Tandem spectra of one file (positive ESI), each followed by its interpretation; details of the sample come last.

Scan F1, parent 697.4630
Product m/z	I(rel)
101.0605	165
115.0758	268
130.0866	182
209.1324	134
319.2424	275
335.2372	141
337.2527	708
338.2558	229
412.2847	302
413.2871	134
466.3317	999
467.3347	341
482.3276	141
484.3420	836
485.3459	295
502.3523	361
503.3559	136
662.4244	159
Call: Small ions: 101.0605 C5H9O2+. Elutes at 12.0 min.

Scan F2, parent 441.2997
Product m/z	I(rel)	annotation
73.0657	84	C4H9O+
105.0705	88	C8H9+
127.0757	110	C7H11O2+
199.1486	118	C15H19+
209.1328	999	C16H17+
210.1362	178
227.1432	223	C16H19O+
245.1537	161	C16H21O2+
293.1901	80	C21H25O+
311.2006	178	C21H27O2+
315.2109	162
333.2214	747
334.2249	219
351.2319	639	C24H31O2+
352.2354	192
355.2631	253	C24H35O2+
369.2415	187	C24H33O3+
369.2803	83	C25H37O2+
Call: Tentative composition C28H41O4+. Elutes at 12.0 min.

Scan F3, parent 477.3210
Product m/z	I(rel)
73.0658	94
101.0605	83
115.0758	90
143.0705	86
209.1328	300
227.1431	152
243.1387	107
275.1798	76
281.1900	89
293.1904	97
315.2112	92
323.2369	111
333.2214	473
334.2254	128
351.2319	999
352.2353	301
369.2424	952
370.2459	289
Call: Ion C28H45O6+, likely [M+H]+ of C28H44O6; structure open. Some main peaks are unassigned, so the spectrum may be mixed. Elutes at 12.0 min.

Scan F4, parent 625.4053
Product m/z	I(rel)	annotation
71.0866	58	C5H11+
89.0603	53
90.0924	51	C4H12NO+
115.0756	59	C6H11O2+
143.0704	83
158.0814	51	C7H12NO3+
172.0607	65	C7H10NO4+
196.0611	133	C9H10NO4+
227.1435	59	C16H19O+
319.2422	154	C24H31+
337.2528	428	C24H33O+
338.2563	114
355.2632	185	C24H35O2+
356.2663	54
412.2847	999	C23H40O6+•
413.2878	302
430.2952	229	C26H40NO4+
431.2992	74
Call: Ion C33H57N2O9+, likely [M+NH4]+ of C33H53NO9; structure open. Elutes at 12.0 min.
Ranked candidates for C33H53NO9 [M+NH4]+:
CC(CCC(=O)NCC(=O)O)C1CCC2C3C(O)CC4CC(OC(=O)CCCCCC(=O)O)CCC4(C)C3CC(O)C12C (in silico) 0.21
none of these 0.79

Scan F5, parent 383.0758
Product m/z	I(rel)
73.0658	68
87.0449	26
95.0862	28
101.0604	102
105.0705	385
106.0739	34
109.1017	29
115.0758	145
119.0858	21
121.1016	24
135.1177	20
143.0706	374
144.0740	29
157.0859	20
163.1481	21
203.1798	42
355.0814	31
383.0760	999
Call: Ranked ion formulas (unconfirmed): C20H15O8+ 0.70. Assuming C20H15O8+: fragment formulas: 355.0814 C19H15O7+, 105.0705 C8H9+, 87.0449 C4H7O2+. Elutes at 12.0 min.

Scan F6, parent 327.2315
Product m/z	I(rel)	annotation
69.0709	41	C5H9+
81.0708	51	C6H9+
83.0863	41	C6H11+
95.0863	102	C7H11+
98.9849	216
105.0705	282	C8H9+
107.0497	999	C7H7O+
107.0862	43	C8H11+
108.0530	71
109.1017	141	C8H13+
121.1017	56	C9H13+
123.1173	38
133.0654	38
135.0810	84	C9H11O+
135.1174	39
163.1481	52	C12H19+
173.0965	56	C12H13O+
193.0267	43
Call: Ion C22H31O2+, likely [M+H]+ of C22H30O2; structure open. Elutes at 12.0 min.

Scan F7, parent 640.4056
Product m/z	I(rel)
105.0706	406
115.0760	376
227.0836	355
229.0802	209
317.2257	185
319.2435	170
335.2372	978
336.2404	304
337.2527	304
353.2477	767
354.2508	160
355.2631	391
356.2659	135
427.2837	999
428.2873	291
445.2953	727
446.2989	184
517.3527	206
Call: Small ions: 105.0706 C8H9+. Elutes at 12.0 min.

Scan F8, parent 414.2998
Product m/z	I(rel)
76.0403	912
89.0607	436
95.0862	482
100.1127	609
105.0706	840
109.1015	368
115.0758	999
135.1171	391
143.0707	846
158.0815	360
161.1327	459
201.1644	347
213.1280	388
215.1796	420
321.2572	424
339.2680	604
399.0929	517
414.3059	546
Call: Precursor loses C2H5NO2 to 339.2680. Small ions: 161.1327 C12H17+, 135.1171 C10H15+, 109.1015 C8H13+, 105.0706 C8H9+, 100.1127 C6H14N+, 95.0862 C7H11+, 89.0607 C4H9O2+, 76.0403 C2H6NO2+. Often a marker: 89.0607 (polyethylene glycol unit); isomers are possible. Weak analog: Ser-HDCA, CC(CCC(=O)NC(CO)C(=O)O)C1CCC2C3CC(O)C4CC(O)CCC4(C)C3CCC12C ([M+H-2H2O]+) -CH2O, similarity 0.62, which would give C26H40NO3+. Elutes at 12.0 min.

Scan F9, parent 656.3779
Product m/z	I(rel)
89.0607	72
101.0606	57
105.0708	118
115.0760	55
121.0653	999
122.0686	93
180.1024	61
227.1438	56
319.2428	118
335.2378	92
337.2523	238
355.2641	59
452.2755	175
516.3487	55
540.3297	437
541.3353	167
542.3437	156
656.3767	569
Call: Small ions: 105.0708 C8H9+, 101.0606 C5H9O2+, 89.0607 C4H9O2+. Elutes at 12.0 min.

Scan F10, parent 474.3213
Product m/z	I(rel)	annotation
76.0403	353	C2H6NO2+
89.0606	415
100.1128	999	C6H14N+
101.0604	611	C5H9O2+
105.0706	280	C8H9+
115.0758	491	C6H11O2+
129.0553	245	C6H9O3+
133.0867	233
135.1172	185	C10H15+
143.0706	786
171.1018	396	C9H15O3+
199.0970	200	C10H15O4+
215.1795	236	C16H23+
321.2586	406	C24H33+
339.2684	655	C24H35O+
376.2593	578
414.3005	816	C26H40NO3+
415.3040	291
Call: Tentative composition C28H44NO5+. Elutes at 12.0 min.

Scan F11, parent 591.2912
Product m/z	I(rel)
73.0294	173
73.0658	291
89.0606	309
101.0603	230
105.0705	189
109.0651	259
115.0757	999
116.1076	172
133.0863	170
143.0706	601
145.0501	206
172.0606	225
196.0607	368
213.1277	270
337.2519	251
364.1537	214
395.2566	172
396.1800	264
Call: Small ions: 105.0705 C8H9+, 101.0603 C5H9O2+, 89.0606 C4H9O2+, 73.0658 C4H9O+, 73.0294 C3H5O2+. Often a marker: 89.0606 (polyethylene glycol unit); isomers are possible. Elutes at 12.1 min.

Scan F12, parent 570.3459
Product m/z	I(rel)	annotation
86.0609	251	C4H8NO+
105.0706	284	C8H9+
121.0653	786	C8H9O+
126.0223	680	C2H8NO3S+
227.0840	193
319.2423	229
337.2525	898
338.2563	344
355.2630	999	C24H35O2+
356.2658	283
395.2554	748
462.2669	710
463.2705	216
480.2782	796	C26H42NO5S+
481.2829	324
483.3094	990	C30H43O5+
484.3136	229
495.2057	179
Call: Ion C30H52NO7S+, likely [M+H]+ of C30H51NO7S; structure open. Class: Steroids and steroid derivatives. Elutes at 12.1 min.

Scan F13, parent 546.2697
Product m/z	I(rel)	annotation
86.0611	162	C4H8NO+
89.0603	127	C4H9O2+
101.0604	190	C5H9O2+
105.0705	204	C8H9+
115.0758	220	C6H11O2+
117.0550	308	C5H9O3+
135.0811	109	C9H11O+
143.0705	116
180.0658	999	C9H10NO3+
196.0609	215	C9H10NO4+
227.0842	141
293.1180	117	C19H17O3+
318.1479	135	C18H22O5+•
325.1443	211	C20H21O4+
346.1457	130
378.1699	296	C20H26O7+•
396.1805	188	C23H26NO5+
486.2287	136	C27H34O8+•
Call: Tentative composition C29H40NO9+. Elutes at 12.1 min.

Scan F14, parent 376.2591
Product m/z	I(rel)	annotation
71.0866	33	C5H11+
73.0658	40	C4H9O+
101.0605	52	C5H9O2+
105.0705	205	C8H9+
106.0739	26
115.0758	30	C6H11O2+
141.0914	41	C8H13O2+
143.0706	165
183.1018	19	C10H15O3+
271.1539	18
277.1435	97	C14H19N3O3+•
292.2014	23	C16H26N3O2+
293.1852	42
302.1867	59	C17H24N3O2+
356.2668	35
357.2762	37
361.1219	21
376.2594	999	precursor
Call: Ion C21H34N3O3+, likely [M+H]+ of C21H33N3O3; structure open. Elutes at 12.1 min.
Ranked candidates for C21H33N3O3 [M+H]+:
CC(C)(C)C(=O)Nc1cc(NC(=O)C(C)(C)C)cc(NC(=O)C(C)(C)C)c1 0.33
none of these 0.67

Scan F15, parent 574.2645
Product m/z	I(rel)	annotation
73.0658	261	C4H9O+
100.1128	324	C6H14N+
101.0604	476	C5H9O2+
115.0757	999	C6H11O2+
143.0706	479
154.0499	181	C7H8NO3+
180.0659	402	C9H10NO3+
185.1329	273	C14H17+
196.0608	172	C9H10NO4+
213.1280	385	C15H17O+
227.0835	288
239.1066	213	C16H15O2+
346.1446	201	C19H22O6+•
364.1542	194	C22H22NO4+
378.1693	162
396.1808	200	C23H26NO5+
485.3220	269
572.3533	170
Call: Tentative composition C30H40NO10+. A better scan would help confirm this. Elutes at 12.1 min.

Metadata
Organism or sample type: Fusarium fujikuroi
MS platform: Q Exactive
Medium: high-nitrogen ICI medium (60 mM NH4NO3)
Treatment: conditioned medium of R. solanacearum ΔrmyA mutant (no ralsolamycin)
Material: culture extract
Title: Fusarium
Accession: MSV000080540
